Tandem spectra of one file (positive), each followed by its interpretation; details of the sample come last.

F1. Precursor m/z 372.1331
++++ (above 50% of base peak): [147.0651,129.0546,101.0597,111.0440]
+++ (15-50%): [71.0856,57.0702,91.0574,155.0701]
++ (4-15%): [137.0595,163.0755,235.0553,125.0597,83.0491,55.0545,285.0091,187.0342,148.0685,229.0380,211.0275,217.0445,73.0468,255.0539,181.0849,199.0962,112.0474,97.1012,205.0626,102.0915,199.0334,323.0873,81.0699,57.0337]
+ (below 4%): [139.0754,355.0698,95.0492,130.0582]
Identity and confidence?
Low-mass fragments fit 155.0701 C8H11O3+, 147.0651 C6H11O4+, 129.0546 C6H9O3+, 125.0597 C7H9O2+, 111.0440 C6H7O2+, 101.0597 C5H9O2+, 97.1012 C7H13+, 83.0491 C5H7O+, 71.0856 C5H11+, 57.0702 C4H9+, 55.0545 C4H7+. No confident formula. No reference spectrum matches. Observed at 54 s.

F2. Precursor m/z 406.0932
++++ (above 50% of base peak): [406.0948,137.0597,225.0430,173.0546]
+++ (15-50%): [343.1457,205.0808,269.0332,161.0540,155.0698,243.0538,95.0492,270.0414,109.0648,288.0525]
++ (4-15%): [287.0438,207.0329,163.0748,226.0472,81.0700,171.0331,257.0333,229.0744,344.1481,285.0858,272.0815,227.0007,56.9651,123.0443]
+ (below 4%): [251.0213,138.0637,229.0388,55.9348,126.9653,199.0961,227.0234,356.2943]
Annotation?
Low-mass fragments fit 109.0648 C7H9O+, 95.0492 C6H7O+, 81.0700 C6H9+. No confident formula. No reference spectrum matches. Observed at 54 s.

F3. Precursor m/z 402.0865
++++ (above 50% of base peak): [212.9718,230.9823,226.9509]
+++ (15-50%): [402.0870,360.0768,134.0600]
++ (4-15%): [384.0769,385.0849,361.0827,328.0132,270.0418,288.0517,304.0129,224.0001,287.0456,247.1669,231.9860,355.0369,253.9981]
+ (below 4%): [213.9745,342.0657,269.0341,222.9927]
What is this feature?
Reads as iron adduct ion (FeC18H22N2O5+). Estimated probability 0.68. Observed at 77 s.

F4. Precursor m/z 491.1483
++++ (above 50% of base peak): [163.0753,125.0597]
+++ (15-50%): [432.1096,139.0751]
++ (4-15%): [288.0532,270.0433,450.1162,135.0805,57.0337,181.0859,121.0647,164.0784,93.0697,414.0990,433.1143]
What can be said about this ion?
Low-mass fragments fit 135.0805 C9H11O+, 125.0597 C7H9O2+, 121.0647 C8H9O+, 93.0697 C7H9+, 57.0337 C3H5O+. Candidate ion formulas, none certain: C23H27N2O8S+ (88% of fragment height). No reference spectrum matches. Observed at 79 s.

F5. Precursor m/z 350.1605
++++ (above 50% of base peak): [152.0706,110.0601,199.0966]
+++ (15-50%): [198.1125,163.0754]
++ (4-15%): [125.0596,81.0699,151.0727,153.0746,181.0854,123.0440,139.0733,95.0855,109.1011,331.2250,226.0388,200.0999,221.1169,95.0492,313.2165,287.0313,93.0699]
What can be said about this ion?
Low-mass fragments fit 152.0706 C8H10NO2+, 125.0596 C7H9O2+, 123.0440 C7H7O2+, 110.0601 C6H8NO+, 109.1011 C8H13+, 95.0855 C7H11+, 81.0699 C6H9+. Candidate ion formulas, none certain: C18H24NO6+ (77% of fragment height). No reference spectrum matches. Observed at 81 s.

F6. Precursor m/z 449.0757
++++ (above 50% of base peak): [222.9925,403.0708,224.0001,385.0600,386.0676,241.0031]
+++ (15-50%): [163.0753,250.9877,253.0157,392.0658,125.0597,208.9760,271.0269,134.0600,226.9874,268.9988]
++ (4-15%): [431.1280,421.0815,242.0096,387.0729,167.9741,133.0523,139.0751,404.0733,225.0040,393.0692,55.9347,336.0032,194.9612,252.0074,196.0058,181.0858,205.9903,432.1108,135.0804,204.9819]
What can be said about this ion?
Precursor loses CO to 421.0815, CH2O2 to 403.0708, CH2O2 + H2O to 385.0600. Low-mass fragments fit 135.0804 C9H11O+, 125.0597 C7H9O2+. Candidate ion formulas, none certain: C18H17N4O8S+ (97% of fragment height). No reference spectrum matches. Observed at 83 s.

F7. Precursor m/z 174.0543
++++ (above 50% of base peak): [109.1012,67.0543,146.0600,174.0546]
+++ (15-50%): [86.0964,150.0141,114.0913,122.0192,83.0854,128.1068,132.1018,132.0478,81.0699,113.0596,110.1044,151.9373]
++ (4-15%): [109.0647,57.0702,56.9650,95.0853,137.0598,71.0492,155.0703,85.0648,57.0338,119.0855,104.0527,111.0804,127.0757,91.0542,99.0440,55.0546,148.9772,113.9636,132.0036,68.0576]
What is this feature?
Tentative composition C10H8NO2+. This scan alone may not settle the call. Much of the strong signal is not assigned to this ion. Observed at 91 s.

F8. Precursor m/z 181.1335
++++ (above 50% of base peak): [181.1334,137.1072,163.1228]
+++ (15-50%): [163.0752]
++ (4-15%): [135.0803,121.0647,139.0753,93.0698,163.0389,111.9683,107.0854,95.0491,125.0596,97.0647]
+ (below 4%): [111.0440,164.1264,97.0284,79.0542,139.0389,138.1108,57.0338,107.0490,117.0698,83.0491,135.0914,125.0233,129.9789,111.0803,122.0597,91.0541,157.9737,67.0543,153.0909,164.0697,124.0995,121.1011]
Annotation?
C10H17N2O+; most likely C10H16N2O as [M+H]+. No structure assigned. Estimated probability 0.82. Observed at 104 s.
Fragment ions: 181.1334 = C10H17N2O+ (precursor) | 163.1228 = C10H15N2+ loss of H2O | 137.1072 = C8H13N2+ loss of C2H4O | 135.0914 = C8H11N2+ loss of C2H6O | 135.0803 = C9H11O+ loss of CH6N2 | 121.0647 = C8H9O+ loss of C2H8N2 | 117.0698 = C9H9+ loss of CH8N2O | 107.0854 = C8H11+ loss of C2H6N2O | 107.0490 = C7H7O+ loss of C3H10N2 | 97.0647 = C6H9O+ loss of C4H8N2 | 95.0491 = C6H7O+ loss of C4H10N2 | 93.0698 = C7H9+ loss of C3H8N2O | 83.0491 = C5H7O+ loss of C5H10N2 | 79.0542 = C6H7+ | 57.0338 = C3H5O+

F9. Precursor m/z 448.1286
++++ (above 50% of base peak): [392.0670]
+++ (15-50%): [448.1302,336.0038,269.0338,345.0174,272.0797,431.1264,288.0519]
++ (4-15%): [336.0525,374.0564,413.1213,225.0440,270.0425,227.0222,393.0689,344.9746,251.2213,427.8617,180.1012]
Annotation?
Precursor loses C4H8 to 392.0670. Candidate ion formulas, none certain: C18H28NO8P2+ (79% of fragment height). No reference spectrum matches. Observed at 106 s.

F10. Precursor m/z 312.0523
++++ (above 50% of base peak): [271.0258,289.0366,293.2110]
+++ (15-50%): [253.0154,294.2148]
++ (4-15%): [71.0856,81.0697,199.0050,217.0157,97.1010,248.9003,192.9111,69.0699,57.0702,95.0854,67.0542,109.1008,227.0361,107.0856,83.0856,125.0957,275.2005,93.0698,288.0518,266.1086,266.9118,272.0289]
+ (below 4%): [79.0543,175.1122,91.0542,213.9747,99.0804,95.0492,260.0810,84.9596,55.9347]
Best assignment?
Low-mass fragments fit 109.1008 C8H13+, 107.0856 C8H11+, 97.1010 C7H13+, 95.0854 C7H11+, 83.0856 C6H11+, 81.0697 C6H9+, 71.0856 C5H11+, 69.0699 C5H9+, 67.0542 C5H7+, 57.0702 C4H9+. No confident formula. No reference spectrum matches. Observed at 114 s.

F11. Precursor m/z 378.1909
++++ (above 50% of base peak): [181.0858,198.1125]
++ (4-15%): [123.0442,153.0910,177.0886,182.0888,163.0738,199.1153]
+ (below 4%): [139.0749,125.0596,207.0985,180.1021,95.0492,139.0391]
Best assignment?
Tentative composition C20H28NO6+. Estimated probability 0.83. Observed at 147 s.
Fragment ions: 198.1125 = C10H16NO3+ | 181.0858 = C10H13O3+ | 153.0910 = C9H13O2+ | 123.0442 = C7H7O2+

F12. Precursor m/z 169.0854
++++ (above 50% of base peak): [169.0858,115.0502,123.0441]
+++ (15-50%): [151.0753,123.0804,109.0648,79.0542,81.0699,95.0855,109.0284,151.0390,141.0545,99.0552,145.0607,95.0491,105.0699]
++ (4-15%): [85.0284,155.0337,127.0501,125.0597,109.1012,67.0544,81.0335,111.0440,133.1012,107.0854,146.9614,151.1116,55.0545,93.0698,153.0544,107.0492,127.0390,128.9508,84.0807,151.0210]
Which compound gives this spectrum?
Ion formula C9H13O3+; adduct and structure open. Estimated probability 0.99. Observed at 169 s.
Fragment ions: 169.0858 = C9H13O3+ (precursor) | 153.0544 = C8H9O3+ loss of CH4 | 151.0753 = C9H11O2+ loss of H2O | 141.0545 = C7H9O3+ loss of C2H4 | 127.0390 = C6H7O3+ loss of C3H6 | 125.0597 = C7H9O2+ loss of C2H4O | 123.0804 = C8H11O+ loss of CH2O2 | 123.0441 = C7H7O2+ loss of C2H6O | 111.0440 = C6H7O2+ loss of C3H6O | 109.0648 = C7H9O+ loss of C2H4O2 | 109.0284 = C6H5O2+ loss of C3H8O | 107.0854 = C8H11+ loss of CH2O3 | 107.0492 = C7H7O+ loss of C2H6O2 | 105.0699 = C8H9+ loss of CH2O2 + H2O | 95.0855 = C7H11+ loss of C2H2O3 | 95.0491 = C6H7O+ loss of C3H6O2 | 93.0698 = C7H9+ loss of C2H4O3 | 85.0284 = C4H5O2+ loss of C5H8O | 81.0699 = C6H9+ loss of C3H4O3 | 81.0335 = C5H5O+ loss of C4H8O2 | 79.0542 = C6H7+ loss of C3H6O3 | 67.0544 = C5H7+ | 55.0545 = C4H7+

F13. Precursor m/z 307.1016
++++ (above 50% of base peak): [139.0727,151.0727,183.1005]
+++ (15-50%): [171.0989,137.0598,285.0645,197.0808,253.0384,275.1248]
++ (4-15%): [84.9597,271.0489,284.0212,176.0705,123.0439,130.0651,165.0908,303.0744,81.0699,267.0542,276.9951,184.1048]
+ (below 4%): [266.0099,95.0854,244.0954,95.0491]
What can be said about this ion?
Low-mass fragments fit 137.0598 C8H9O2+, 123.0439 C7H7O2+. No confident formula. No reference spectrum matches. Observed at 170 s.

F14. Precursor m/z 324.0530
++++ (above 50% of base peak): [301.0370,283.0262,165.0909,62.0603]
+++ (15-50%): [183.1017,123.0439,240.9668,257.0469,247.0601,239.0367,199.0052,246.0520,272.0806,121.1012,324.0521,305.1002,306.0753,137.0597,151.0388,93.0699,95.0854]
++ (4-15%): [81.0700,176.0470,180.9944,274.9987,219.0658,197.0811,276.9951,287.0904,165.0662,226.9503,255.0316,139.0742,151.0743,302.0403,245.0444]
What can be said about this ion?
Reads as iron adduct ion (FeC13H18NO5+). Estimated probability 0.56. Observed at 181 s.

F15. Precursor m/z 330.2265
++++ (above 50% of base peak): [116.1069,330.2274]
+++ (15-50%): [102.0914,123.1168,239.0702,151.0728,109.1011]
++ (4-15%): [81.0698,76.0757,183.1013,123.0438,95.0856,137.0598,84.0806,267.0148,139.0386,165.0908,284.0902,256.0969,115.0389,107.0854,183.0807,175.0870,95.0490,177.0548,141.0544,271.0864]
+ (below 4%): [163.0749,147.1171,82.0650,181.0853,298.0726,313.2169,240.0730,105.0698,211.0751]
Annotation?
Tentative composition C17H32NO5+. This scan alone may not settle the call. Estimated probability 0.65. Observed at 182 s.
Fragment ions: 330.2274 = C17H32NO5+ (precursor) | 183.1013 = C10H15O3+ | 177.0548 = C10H9O3+ | 165.0908 = C10H13O2+ | 141.0544 = C7H9O3+ | 139.0386 = C7H7O3+ | 137.0598 = C8H9O2+ | 123.1168 = C9H15+ | 123.0438 = C7H7O2+ | 116.1069 = C6H14NO+ | 115.0389 = C5H7O3+ | 109.1011 = C8H13+ | 107.0854 = C8H11+ | 102.0914 = C5H12NO+ | 95.0856 = C7H11+ | 95.0490 = C6H7O+ | 84.0806 = C5H10N+ | 81.0698 = C6H9+ | 76.0757 = C3H10NO+

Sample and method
Organism or sample type: Alternaria
MS platform: Q Exactive
Material: fungal culture extract
Time: 3 weeks
Extract: ethyl acetate
Method: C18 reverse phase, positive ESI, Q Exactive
Title: Chemical and Genetic Fungal Diversity
